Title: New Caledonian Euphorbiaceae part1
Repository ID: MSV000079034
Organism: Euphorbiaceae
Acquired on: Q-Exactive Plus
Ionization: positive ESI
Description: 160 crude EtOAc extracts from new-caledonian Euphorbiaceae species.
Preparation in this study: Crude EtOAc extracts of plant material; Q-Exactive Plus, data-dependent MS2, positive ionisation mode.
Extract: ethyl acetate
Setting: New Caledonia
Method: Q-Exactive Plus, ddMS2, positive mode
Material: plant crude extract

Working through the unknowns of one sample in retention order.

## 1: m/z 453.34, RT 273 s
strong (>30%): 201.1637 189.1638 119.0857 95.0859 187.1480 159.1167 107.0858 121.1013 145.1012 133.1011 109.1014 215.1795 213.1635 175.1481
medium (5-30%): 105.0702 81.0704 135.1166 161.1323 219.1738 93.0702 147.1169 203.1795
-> Small ions: 161.1323 C12H17+, 159.1167 C12H15+, 147.1169 C11H15+, 145.1012 C11H13+, 119.0857 C9H11+, 109.1014 C8H13+, 107.0858 C8H11+, 105.0702 C8H9+, 95.0859 C7H11+, 93.0702 C7H9+, 81.0704 C6H9+. Formula: undetermined. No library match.

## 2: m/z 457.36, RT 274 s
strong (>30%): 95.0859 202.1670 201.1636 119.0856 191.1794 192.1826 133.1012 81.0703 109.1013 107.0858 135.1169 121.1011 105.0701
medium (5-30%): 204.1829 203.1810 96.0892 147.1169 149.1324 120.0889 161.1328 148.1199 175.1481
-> Small ions: 161.1328 C12H17+, 149.1324 C11H17+, 147.1169 C11H15+, 119.0856 C9H11+, 109.1013 C8H13+, 107.0858 C8H11+, 105.0701 C8H9+, 95.0859 C7H11+, 81.0703 C6H9+. Formula: undetermined. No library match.

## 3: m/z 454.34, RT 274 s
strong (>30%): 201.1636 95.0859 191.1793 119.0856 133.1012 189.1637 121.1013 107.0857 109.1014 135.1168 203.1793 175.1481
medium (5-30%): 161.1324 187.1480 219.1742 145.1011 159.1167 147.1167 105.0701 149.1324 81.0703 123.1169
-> Composition C30H45O3+; not identified further. Likely class: Prenol lipids. What was isolated is the M+1 isotope of that ion.

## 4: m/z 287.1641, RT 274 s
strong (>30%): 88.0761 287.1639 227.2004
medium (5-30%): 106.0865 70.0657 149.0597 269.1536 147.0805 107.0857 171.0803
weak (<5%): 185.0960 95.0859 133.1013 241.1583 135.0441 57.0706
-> Small ions: 107.0857 C8H11+, 106.0865 C4H12NO2+, 88.0761 C4H10NO+, 70.0657 C4H8N+. Possible markers: 70.0657 (proline immonium). Formula: undetermined. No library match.

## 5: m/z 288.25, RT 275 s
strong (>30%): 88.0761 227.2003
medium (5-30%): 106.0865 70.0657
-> Small ions: 88.0761 C4H10NO+, 70.0657 C4H8N+. Possible markers: 70.0657 (proline immonium). Formula: undetermined. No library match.

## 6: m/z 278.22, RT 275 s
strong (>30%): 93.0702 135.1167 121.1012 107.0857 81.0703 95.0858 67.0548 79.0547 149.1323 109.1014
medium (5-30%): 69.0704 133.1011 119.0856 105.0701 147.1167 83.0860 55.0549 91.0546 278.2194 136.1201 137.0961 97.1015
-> Composition C18H29O2+; not identified further. What was isolated is the M+1 isotope of that ion.

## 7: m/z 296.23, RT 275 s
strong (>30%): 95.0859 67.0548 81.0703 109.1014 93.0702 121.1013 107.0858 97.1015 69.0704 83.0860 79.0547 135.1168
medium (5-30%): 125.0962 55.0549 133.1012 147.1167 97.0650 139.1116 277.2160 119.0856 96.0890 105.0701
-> Composition C18H31O3+; not identified further. What was isolated is the M+1 isotope of that ion.

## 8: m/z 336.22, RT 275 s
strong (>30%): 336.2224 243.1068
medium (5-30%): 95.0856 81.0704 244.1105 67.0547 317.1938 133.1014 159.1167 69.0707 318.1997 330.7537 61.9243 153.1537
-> Small ions: 159.1167 C12H15+, 95.0856 C7H11+, 81.0704 C6H9+, 67.0547 C5H7+. Formula: undetermined. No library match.
